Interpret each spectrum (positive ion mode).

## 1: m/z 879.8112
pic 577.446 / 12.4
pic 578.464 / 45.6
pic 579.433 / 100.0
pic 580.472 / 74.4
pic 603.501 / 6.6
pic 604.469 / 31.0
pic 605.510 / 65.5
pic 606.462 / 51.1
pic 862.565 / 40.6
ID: Best ion formula, uncertain: C54H107N2O6+. This ion alone may not settle the call. Much of the strong signal is not assigned to this ion. Eluted at 24.0 min.

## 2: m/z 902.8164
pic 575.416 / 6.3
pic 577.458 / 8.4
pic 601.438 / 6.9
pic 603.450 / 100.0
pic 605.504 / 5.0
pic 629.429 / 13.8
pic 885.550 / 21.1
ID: Best ion formula, uncertain: C57H108NO6+. Much of the strong signal is not assigned to this ion. Eluted at 24.2 min.

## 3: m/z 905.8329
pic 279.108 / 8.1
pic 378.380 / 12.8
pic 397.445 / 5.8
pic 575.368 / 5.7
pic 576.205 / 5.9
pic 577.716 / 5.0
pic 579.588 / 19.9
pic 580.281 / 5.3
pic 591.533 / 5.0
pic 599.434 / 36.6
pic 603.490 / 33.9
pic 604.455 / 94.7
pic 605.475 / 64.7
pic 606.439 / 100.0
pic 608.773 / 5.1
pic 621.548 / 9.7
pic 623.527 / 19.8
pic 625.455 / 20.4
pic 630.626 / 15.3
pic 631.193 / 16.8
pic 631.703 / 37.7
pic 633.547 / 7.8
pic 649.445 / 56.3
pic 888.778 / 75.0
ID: Best ion formula, uncertain: C56H109N2O6+. This ion alone may not settle the call. Much of the strong signal is not assigned to this ion. Eluted at 24.1 min.

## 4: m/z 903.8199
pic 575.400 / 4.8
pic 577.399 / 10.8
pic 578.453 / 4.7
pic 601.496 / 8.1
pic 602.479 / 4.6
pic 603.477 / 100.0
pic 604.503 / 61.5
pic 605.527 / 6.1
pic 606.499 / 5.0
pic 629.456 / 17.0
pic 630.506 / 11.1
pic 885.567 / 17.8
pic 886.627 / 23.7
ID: Best ion formula, uncertain: C57H108NO6+. What was isolated is the M+1 isotope of that ion. Eluted at 24.4 min.

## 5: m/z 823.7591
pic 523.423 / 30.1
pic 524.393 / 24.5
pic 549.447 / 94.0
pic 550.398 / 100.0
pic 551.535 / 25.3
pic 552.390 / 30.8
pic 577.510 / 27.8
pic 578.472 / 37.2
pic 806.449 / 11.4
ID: Best ion formula, uncertain: C51H100NO6+. What was isolated is the M+1 isotope of that ion. Eluted at 23.5 min.

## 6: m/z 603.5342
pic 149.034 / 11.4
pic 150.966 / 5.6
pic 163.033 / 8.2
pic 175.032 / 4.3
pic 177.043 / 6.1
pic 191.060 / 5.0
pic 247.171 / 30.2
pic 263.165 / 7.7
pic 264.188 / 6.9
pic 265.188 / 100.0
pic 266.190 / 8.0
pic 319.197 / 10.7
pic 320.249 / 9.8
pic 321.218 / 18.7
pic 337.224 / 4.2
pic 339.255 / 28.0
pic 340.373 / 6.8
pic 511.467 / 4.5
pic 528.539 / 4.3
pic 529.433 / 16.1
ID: Best ion formula, uncertain: C39H71O4+. Much of the strong signal is not assigned to this ion. Eluted at 23.6 min.

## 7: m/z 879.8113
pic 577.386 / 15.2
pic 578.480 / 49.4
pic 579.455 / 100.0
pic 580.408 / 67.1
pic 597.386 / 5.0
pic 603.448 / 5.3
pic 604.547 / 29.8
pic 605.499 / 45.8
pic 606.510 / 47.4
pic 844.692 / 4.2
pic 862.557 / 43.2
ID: Best ion formula, uncertain: C54H107N2O6+. This ion alone may not settle the call. Much of the strong signal is not assigned to this ion. Eluted at 24.0 min.

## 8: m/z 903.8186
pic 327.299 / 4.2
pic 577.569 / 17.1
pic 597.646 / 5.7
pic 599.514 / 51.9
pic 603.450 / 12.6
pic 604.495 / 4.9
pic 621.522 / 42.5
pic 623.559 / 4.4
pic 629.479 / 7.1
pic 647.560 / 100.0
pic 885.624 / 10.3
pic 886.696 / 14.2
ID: Best ion formula, uncertain: C57H108NO6+. What was isolated is the M+1 isotope of that ion. Estimated probability 0.69. Eluted at 23.2 min.

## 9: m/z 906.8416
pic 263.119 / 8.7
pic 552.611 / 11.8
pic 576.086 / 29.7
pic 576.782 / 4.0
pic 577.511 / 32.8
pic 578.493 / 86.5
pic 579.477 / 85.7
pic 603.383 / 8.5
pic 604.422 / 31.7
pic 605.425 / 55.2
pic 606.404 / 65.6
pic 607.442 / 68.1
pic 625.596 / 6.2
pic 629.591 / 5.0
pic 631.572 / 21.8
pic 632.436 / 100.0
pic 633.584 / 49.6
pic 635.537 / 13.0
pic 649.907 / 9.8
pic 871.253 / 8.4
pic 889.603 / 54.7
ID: Best ion formula, uncertain: C57H112NO6+. Much of the strong signal is not assigned to this ion. Eluted at 24.6 min.

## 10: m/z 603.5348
pic 148.984 / 6.9
pic 151.110 / 4.2 (C10H15O+)
pic 163.113 / 5.2 (C11H15O+)
pic 164.984 / 4.0
pic 247.163 / 24.5
pic 265.178 / 100.0 (C16H25O3+)
pic 321.237 / 16.6
pic 339.236 / 25.5
pic 529.470 / 13.1
ID: Best ion formula, uncertain: C39H71O4+. Eluted at 23.9 min.

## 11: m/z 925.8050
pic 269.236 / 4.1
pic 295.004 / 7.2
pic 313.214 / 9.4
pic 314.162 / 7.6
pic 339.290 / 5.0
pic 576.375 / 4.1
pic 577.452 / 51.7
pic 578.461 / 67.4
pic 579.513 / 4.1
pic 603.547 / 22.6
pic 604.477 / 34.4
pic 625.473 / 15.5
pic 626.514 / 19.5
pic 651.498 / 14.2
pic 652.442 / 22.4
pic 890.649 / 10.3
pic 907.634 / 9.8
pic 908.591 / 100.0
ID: Best ion formula, uncertain: C59H106NO6+. What was isolated is the M+1 isotope of that ion. Eluted at 23.3 min.

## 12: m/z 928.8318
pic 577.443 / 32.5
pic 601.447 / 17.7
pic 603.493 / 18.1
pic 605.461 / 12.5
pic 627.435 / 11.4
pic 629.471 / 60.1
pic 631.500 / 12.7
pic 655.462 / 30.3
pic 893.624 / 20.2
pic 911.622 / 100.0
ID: Best ion formula, uncertain: C57H111NNaO6+. This ion alone may not settle the call. Much of the strong signal is not assigned to this ion. Eluted at 24.6 min.

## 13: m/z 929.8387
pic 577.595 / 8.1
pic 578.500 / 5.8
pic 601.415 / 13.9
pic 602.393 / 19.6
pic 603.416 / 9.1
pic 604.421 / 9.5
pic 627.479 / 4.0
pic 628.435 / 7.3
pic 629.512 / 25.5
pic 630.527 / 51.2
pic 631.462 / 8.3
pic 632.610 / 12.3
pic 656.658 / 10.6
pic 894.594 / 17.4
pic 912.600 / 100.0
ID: Best ion formula, uncertain: C59H110NO6+. What was isolated is the M+1 isotope of that ion. Eluted at 24.3 min.

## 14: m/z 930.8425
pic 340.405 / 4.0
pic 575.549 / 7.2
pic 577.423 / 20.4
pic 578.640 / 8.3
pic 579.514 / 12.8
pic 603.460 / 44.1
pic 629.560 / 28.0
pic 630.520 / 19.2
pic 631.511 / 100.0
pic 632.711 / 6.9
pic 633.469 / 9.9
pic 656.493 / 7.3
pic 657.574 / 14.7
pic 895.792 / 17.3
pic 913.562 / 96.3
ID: Best ion formula, uncertain: C59H112NO6+. Eluted at 24.5 min.

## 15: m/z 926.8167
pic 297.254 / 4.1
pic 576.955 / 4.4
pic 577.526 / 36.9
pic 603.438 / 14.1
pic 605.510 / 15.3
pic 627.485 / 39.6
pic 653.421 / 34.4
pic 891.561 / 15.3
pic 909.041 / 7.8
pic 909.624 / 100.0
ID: Best ion formula, uncertain: C59H108NO6+. Much of the strong signal is not assigned to this ion. Eluted at 23.8 min.

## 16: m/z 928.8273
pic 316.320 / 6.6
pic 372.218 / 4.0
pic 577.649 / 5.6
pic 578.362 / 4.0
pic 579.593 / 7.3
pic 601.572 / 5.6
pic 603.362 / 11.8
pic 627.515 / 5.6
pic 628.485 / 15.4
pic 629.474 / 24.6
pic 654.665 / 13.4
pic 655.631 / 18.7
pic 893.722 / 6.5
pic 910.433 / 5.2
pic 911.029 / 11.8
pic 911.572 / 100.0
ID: Best ion formula, uncertain: C59H110NO6+. A better scan would help confirm this. Much of the strong signal is not assigned to this ion. Eluted at 23.4 min.

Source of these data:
Sample origin: Mus musculus
Mass spectrometer: LTQ-FT Thermo Scientific
Run details: treatment: fed high-fat diet; method: TG positive mode LC-MS, LTQ ion trap; material: hepatocyte lipid droplets; genotype: wild type
Title: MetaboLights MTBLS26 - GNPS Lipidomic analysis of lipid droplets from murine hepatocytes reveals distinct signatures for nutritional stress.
Tags: murine
MassIVE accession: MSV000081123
